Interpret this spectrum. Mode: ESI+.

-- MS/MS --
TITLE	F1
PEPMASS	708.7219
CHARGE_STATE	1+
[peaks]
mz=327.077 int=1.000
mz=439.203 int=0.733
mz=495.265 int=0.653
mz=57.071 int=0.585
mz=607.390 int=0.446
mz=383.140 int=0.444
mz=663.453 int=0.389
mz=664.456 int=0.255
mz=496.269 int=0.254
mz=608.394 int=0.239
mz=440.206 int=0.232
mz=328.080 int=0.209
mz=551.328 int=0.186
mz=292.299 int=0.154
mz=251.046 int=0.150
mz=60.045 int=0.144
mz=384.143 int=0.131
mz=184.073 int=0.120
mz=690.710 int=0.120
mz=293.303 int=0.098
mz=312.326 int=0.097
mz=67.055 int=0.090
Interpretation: Ion formula C46H94NO3+; adduct and structure open. This scan alone may not settle the call. Much of the strong signal is not assigned to this ion. Retention time: 5.0 min.

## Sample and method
Source: Mus musculus
Instrument: Q Exactive Plus
Sample metadata: material: oesophagus; treatment: infected, vehicle (water); method: C8 column, positive mode, Q Exactive Plus; strain: C3H/HeJ; health: acute Chagas disease; time: 17 days after infection
Title: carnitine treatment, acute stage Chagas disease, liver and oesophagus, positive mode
